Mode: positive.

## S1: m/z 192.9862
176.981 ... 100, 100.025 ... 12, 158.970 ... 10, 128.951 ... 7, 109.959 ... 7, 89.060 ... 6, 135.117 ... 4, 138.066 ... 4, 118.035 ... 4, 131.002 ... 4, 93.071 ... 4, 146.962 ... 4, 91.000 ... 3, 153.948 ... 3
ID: Likely inorganic or metal-containing ion. Estimated probability 0.80. RT = 2.0 min

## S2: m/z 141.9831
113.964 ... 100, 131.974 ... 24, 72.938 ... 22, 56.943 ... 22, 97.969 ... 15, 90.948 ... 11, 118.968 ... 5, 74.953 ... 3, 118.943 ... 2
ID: Likely inorganic or metal-containing ion. Estimated probability 0.80. RT = 2.5 min

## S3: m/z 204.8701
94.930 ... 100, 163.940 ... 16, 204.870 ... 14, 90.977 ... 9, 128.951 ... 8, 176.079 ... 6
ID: Likely inorganic or metal-containing ion. Estimated probability 0.65. RT = 2.9 min

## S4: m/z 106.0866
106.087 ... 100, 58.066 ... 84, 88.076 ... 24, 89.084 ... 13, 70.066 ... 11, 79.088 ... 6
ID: Likely Diethanolamine, OCCNCCO (C4H11NO2, [M+H]+). Estimated probability 0.78. RT = 2.9 min.
Possible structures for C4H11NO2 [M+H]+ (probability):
  Diethanolamine, OCCNCCO: 78%
  none of these: 22%
Peaks:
  58.066 C3H8N+ loss of CH4O2
  70.066 C4H8N+ loss of 2 H2O
  88.076 C4H10NO+ loss of H2O
  106.087 C4H12NO2+ precursor

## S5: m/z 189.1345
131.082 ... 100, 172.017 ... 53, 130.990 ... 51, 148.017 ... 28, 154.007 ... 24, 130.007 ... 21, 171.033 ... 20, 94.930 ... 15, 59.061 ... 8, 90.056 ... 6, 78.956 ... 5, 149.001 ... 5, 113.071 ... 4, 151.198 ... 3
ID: Tentative composition C7H17N4O2+. Some main peaks are unassigned, so the spectrum may be mixed. RT = 3.0 min

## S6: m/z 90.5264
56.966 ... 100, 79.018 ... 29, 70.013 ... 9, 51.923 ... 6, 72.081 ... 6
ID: Not annotated. RT = 3.0 min

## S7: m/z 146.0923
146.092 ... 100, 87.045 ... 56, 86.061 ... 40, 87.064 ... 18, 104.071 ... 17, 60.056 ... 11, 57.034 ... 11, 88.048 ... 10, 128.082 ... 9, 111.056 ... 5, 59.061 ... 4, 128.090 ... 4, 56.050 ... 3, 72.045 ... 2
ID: Losses from the precursor: H2O to 128.082. Fragments with one fitting formula: 128.082 C5H10N3O+, 104.071 C4H10NO2+, 87.045 C4H7O2+, 86.061 C4H8NO+, 59.061 C2H7N2+, 57.034 C3H5O+, 56.050 C3H6N+. RT = 3.2 min

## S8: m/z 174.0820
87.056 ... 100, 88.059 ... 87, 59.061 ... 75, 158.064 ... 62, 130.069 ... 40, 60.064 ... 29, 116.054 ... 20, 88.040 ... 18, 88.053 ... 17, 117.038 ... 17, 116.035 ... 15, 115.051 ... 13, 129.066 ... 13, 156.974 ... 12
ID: Fragments with one fitting formula: 59.061 C2H7N2+. RT = 3.2 min

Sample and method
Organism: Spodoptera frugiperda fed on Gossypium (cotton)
Acquired on: Q Exactive
Preparation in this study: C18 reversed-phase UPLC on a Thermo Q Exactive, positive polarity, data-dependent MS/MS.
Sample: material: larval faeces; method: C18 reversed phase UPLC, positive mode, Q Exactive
Data set: Massive Cotton pos gutcontent faeces
